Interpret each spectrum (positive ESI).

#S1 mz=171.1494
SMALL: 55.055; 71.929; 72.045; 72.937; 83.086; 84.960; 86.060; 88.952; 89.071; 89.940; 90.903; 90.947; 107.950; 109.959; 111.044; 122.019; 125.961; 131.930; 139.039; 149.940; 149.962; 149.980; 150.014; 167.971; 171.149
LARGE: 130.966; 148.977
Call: Tentative composition C9H19N2O+. Much of the strong signal is not assigned to this ion. It comes off at 0.0 min.

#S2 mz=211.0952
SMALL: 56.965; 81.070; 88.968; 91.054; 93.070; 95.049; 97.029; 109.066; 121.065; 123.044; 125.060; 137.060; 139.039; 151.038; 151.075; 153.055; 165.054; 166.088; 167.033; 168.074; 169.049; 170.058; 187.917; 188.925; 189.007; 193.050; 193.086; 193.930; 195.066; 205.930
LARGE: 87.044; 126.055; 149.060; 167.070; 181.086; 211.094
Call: Losses from the precursor: CH2O to 181.086. Small ions: 93.070 C7H9+, 91.054 C7H7+, 87.044 C4H7O2+. It comes off at 0.4 min.

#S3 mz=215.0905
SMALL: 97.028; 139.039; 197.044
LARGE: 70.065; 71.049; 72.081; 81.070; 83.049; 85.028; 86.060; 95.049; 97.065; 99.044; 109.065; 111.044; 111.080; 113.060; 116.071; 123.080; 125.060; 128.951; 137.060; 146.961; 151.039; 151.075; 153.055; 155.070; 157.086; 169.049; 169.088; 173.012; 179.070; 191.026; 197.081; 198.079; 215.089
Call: Losses from the precursor: H2O to 197.081, C2H4O2 to 155.070, CH2O2 + H2O to 151.075, C5H8O4 to 83.049. Small ions: 86.060 C4H8NO+, 85.028 C4H5O2+, 81.070 C6H9+, 72.081 C4H10N+, 70.065 C4H8N+. It comes off at 0.5 min.

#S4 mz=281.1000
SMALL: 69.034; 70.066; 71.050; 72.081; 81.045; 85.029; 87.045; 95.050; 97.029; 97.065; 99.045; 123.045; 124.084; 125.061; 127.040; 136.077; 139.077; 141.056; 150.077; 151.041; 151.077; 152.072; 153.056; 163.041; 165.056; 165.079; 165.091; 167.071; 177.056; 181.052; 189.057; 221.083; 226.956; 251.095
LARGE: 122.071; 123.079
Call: Small ions: 97.029 C5H5O2+, 95.050 C6H7O+, 87.045 C4H7O2+, 81.045 C4H5N2+, 72.081 C4H10N+. It comes off at 0.5 min.

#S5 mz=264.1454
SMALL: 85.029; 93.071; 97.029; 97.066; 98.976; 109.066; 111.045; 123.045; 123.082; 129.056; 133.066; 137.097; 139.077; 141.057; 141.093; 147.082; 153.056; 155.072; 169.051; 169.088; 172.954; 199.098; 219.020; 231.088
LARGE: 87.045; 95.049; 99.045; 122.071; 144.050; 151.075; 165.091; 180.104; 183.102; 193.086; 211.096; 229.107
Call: Losses from the precursor: H2O + NH3 to 229.107. Small ions: 99.045 C5H7O2+, 97.066 C6H9O+, 87.045 C4H7O2+, 85.029 C4H5O2+. Candidate ion formulas, none certain: C11H22NO6+ (79% of fragment height). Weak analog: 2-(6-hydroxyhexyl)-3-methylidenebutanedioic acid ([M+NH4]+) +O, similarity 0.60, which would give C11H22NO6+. It comes off at 0.5 min.

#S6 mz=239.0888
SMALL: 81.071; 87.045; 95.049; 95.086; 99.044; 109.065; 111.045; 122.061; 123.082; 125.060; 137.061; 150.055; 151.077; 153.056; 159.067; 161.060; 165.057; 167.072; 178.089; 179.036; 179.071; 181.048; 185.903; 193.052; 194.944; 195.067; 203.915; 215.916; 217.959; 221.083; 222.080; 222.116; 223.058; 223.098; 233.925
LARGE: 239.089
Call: C10H16NaO5+; most likely C10H16O5 as [M+Na]+. No structure assigned. It comes off at 0.6 min.

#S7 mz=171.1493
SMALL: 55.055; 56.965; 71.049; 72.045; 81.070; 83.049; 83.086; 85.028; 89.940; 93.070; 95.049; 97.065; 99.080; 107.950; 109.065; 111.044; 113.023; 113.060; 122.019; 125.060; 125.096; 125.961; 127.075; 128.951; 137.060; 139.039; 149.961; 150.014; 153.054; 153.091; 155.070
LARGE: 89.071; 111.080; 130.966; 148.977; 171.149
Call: Tentative composition C9H19N2O+. Much of the strong signal is not assigned to this ion. It comes off at 0.6 min.

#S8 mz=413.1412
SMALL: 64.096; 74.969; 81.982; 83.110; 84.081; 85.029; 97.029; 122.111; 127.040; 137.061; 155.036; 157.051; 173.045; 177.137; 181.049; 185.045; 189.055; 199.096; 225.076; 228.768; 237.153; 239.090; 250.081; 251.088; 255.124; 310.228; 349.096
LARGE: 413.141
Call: [M+Na]+ of C17H26O10; a weak lead is COc1cc(CC(O)CO)cc(OC)c1OC1OC(CO)C(O)C(O)C1O or something close to it. Estimated probability 0.58. It comes off at 0.6 min.
Candidates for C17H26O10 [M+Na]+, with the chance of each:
  COc1cc(CC(O)CO)cc(OC)c1OC1OC(CO)C(O)C(O)C1O 58%
  something else 42%
Assigned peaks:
  85.029 C4H5O2+
  97.029 C5H5O2+
  127.040 C6H7O3+
  137.061 C8H9O2+
  173.045 C7H9O5+
  181.049 C9H9O4+
  185.045 C8H9O5+
  189.055 C11H9O3+
  225.076 C11H13O5+
  251.088 C11H16NaO5+
  255.124 C13H19O5+
  413.141 C17H26NaO10+ (precursor)

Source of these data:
Species: Homo sapiens
MS platform: Q Exactive
Preparation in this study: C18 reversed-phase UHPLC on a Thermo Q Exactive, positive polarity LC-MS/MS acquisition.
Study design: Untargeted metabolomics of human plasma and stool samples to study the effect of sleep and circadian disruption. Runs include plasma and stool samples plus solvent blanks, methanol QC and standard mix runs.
Method: C18 RP-UHPLC, positive mode, Q Exactive
Material: feces
Data set: ONR HumanStudy
